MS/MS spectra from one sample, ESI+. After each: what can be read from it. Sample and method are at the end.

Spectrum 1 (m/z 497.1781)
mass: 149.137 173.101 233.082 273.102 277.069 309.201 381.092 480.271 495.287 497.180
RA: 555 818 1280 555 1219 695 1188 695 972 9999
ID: Tentative composition C25H30NaO9+. A better scan would help confirm this. Eluted at 298 s.

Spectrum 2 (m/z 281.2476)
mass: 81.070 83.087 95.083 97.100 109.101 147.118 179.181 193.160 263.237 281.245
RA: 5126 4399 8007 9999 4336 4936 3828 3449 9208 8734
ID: Mass differences fit H2O to 263.237. Small ions: 109.101 C8H13+, 97.100 C7H13+, 81.070 C6H9+. No formula scored well. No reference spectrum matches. Eluted at 321 s.

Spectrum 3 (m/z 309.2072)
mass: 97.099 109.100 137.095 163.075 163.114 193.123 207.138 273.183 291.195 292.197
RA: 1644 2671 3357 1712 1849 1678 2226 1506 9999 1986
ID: Tentative composition C18H29O4+. A better scan would help confirm this. Eluted at 307 s.

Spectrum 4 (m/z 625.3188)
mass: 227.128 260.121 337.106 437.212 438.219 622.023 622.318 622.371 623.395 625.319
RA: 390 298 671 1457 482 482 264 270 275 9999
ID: Tentative composition C30H50NaO12+. A better scan would help confirm this. Eluted at 306 s.

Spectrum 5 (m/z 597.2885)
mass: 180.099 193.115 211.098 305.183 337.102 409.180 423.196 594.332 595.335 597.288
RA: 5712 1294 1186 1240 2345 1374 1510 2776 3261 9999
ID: Composition C28H46NaO12+; not identified further. This ion alone may not settle the call. Eluted at 284 s.

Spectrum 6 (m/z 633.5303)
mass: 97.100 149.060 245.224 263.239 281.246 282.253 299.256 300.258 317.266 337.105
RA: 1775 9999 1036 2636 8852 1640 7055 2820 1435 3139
ion: - [C9H9O2+] - - [C18H33O2+] - [C18H35O3+] - - -
ID: Tentative composition C36H73O8+. (p = 0.67). Eluted at 321 s.

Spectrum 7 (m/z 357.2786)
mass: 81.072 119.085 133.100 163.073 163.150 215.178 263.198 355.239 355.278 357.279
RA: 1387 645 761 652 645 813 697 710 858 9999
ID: Composition C24H37O2+; not identified further. Eluted at 291 s.

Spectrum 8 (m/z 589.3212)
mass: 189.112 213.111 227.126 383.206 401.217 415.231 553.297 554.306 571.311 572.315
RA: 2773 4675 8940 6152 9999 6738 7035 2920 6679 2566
ion: [C9H17O4+] [C11H17O4+] [C12H19O4+] [C20H31O7+] [C20H33O8+] [C21H35O8+] [C29H45O10+ (2 H2O lost)] [C29H46O10+•] [C29H47O11+ (H2O lost)] -
ID: Tentative composition C29H49O12+. Eluted at 294 s.

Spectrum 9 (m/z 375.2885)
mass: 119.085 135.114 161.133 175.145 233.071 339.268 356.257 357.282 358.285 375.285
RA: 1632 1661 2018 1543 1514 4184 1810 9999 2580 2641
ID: Composition C24H39O3+; not identified further. Eluted at 294 s.

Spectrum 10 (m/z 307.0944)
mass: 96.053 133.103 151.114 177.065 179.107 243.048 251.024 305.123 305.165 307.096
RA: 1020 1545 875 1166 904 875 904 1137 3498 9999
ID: Tentative composition C17H16NaO4+. A better scan would help confirm this. Eluted at 291 s.

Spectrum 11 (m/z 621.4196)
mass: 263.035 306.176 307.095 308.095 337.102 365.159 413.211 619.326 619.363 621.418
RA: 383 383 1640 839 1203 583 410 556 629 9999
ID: Tentative composition C30H62NaO11+. This ion alone may not settle the call. Eluted at 292 s.

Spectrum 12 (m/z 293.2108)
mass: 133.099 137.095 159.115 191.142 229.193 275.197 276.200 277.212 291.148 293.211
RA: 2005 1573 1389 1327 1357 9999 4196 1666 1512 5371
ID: Tentative composition C18H29O3+. Some main peaks are unassigned, so the spectrum may be mixed. Eluted at 284 s.

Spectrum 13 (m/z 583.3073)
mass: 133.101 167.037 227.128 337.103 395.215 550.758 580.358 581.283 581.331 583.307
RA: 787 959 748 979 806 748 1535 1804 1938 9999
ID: Composition C28H48NaO11+; not identified further. This ion alone may not settle the call. Eluted at 289 s.

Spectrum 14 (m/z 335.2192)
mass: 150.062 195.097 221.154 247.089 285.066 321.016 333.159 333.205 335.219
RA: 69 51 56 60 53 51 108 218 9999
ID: Composition C18H32NaO4+; not identified further. Eluted at 307 s.

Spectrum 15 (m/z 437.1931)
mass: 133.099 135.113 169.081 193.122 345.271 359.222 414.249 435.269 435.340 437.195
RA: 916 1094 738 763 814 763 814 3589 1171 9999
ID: Tentative composition C24H30NaO6+. A better scan would help confirm this. Eluted at 305 s.

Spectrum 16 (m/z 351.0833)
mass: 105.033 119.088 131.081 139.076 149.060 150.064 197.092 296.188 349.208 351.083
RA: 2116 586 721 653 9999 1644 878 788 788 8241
ion: [C7H5O+] - - [C8H11O2+] [C9H9O2+] - - - - [precursor]
ID: Tentative composition C18H16NaO6+. A better scan would help confirm this. (p = 0.79). Eluted at 319 s.

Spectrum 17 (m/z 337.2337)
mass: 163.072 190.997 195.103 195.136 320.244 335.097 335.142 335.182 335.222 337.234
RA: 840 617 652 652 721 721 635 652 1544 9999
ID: Tentative composition C18H34NaO4+. A better scan would help confirm this. Eluted at 286 s.

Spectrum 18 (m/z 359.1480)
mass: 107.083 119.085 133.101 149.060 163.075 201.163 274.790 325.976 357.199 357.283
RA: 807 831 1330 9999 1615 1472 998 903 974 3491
ion: - [C9H11+] [C10H13+] [C9H9O2+] [C10H11O2+] - - - - -
ID: Tentative composition C20H23O6+. (p = 0.68). Eluted at 319 s.
Possible structures for C20H22O6 [M+H]+ (probability): Triethylene glycol dibenzoate, O=C(OCCOCCOCCOC(=O)c1ccccc1)c1ccccc1, p=43%; not listed, p=57%

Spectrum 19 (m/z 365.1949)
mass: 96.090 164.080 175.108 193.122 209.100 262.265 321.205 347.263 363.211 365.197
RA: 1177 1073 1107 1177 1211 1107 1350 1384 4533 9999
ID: Tentative composition C18H30NaO6+. This ion alone may not settle the call. Eluted at 314 s.

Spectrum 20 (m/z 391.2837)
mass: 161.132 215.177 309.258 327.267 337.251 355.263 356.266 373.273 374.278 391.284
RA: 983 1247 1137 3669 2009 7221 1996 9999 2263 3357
ion: [C12H17+] - [C23H33+ (CH6O4 lost)] [C23H35O+ (CH2O2 + H2O lost)] [C24H33O+ (3 H2O lost)] [C24H35O2+ (2 H2O lost)] - [C24H37O3+ (H2O lost)] - [precursor]
ID: Tentatively 12-Ketolithocholic acid, CC(CCC(=O)O)C1CCC2C3CCC4CC(O)CCC4(C)C3CC(=O)C12C (C24H38O4, [M+H]+). Class: Steroids and steroid derivatives. (p = 0.58). Eluted at 285 s.
Possible structures for C24H38O4 [M+H]+ (probability): 12-Ketolithocholic acid, CC(CCC(=O)O)C1CCC2C3CCC4CC(O)CCC4(C)C3CC(=O)C12C, p=58%; CC(CCC(=O)O)C1CCC2C3CCC4CCCCC4(C)C3C(=O)C(O)C12C, p=7%; 3beta-Hydroxy-11-oxo-5beta-cholan-24-oic Acid, CC(CCC(=O)O)C1CCC2C3CCC4CC(O)CCC4(C)C3C(=O)CC12C, p=4%; 3a,7k-chenodeoxy-cholic-acid, CC(CCC(=O)O)C1CCC2C3C(=O)CC4CC(O)CCC4(C)C3CCC12C, p=4%; 7beta-Hydroxy-12-oxo-5beta-cholan-24-oic Acid, CC(CCC(=O)O)C1CCC2C3C(O)CC4CCCCC4(C)C3CC(=O)C12C, p=4%; not listed, p=23%

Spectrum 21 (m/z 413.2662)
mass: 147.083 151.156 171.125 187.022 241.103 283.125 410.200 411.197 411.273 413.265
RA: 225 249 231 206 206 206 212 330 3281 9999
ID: Tentative composition C24H38NaO4+. A better scan would help confirm this. Eluted at 285 s.

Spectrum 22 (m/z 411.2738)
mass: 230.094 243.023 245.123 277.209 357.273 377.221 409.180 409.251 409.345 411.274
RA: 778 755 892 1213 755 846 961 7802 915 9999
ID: Tentative composition C23H39O6+. Eluted at 291 s.

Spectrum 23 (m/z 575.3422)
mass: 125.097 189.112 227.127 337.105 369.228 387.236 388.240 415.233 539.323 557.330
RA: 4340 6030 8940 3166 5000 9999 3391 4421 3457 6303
ion: [C8H13O+] [C9H17O4+] [C12H19O4+] - [C20H33O6+] [C20H35O7+] - [C21H35O8+] [C29H47O9+ (2 H2O lost)] [C29H49O10+ (H2O lost)]
ID: Tentative composition C29H51O11+. Eluted at 300 s.

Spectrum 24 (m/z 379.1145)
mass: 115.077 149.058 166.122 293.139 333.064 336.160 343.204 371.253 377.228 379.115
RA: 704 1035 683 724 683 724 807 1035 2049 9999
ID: Tentative composition C20H20NaO6+. A better scan would help confirm this. Eluted at 292 s.

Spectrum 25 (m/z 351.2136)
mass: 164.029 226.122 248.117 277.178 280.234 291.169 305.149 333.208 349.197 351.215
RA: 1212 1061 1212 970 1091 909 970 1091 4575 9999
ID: Tentative composition C18H32NaO5+. The call may need more than this one scan. Eluted at 286 s.

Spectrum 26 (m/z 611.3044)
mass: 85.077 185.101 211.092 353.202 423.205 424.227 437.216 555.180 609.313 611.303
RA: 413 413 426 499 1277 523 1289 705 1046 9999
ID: Composition C29H48NaO12+; not identified further. A better scan would help confirm this. Eluted at 295 s.

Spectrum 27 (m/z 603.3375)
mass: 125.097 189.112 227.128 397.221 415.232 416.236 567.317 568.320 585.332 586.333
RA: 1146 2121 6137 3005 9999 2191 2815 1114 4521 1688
ion: [C8H13O+] [C9H17O4+] [C12H19O4+] [C21H33O7+] [C21H35O8+] - [C30H47O10+ (2 H2O lost)] - - -
ID: Tentative composition C30H51O12+. Eluted at 306 s.

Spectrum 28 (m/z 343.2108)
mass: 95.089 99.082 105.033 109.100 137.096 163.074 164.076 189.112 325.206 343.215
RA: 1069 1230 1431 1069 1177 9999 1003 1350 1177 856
ion: - - [C7H5O+] - [C9H13O+] [C10H11O2+] - [C9H17O4+] - [precursor]
ID: Tentative composition C18H31O6+. (p = 0.57). Eluted at 306 s.
Possible structures for C18H30O6 [M+H]+ (probability): COC1COC(=O)CCCC(C)C(OC)COC(=O)CC=CC1C, p=24%; not listed, p=76%

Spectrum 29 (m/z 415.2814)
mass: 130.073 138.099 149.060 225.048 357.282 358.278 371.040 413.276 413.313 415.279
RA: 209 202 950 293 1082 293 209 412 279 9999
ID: Tentative composition C24H40NaO4+. Eluted at 315 s.

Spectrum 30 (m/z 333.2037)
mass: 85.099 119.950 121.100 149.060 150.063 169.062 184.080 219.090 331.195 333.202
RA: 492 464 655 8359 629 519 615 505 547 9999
ion: - - - [C9H9O2+] - - - - - [precursor]
ID: Tentative composition C18H30NaO4+. (p = 0.63). Eluted at 285 s.

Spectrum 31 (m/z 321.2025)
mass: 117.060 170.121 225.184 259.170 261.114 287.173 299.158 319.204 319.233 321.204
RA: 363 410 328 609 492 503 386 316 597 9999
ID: Tentative composition C17H30NaO4+. This ion alone may not settle the call. Eluted at 309 s.

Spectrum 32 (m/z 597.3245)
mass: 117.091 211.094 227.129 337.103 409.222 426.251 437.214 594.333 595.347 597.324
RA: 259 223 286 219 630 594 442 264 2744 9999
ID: Composition C29H50NaO11+; not identified further. A better scan would help confirm this. Eluted at 300 s.

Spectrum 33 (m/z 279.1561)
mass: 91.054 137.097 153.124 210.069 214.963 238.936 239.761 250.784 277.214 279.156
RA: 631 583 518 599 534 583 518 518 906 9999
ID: Tentative composition C14H24NaO4+. A better scan would help confirm this. Eluted at 290 s.

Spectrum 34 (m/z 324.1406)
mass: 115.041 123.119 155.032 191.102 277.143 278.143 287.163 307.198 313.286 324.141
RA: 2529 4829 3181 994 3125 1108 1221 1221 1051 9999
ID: Composition C14H23NNaO6+; not identified further. A better scan would help confirm this. Eluted at 305 s.

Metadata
Source: Homo sapiens
Acquired on: maXis
Preparation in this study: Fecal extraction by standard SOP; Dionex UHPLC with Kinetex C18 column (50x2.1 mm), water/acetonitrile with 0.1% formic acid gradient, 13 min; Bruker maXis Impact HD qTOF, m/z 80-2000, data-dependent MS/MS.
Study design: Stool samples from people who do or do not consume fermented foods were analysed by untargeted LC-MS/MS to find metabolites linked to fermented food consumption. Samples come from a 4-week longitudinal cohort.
Material: feces
Study: Danone fermentation study
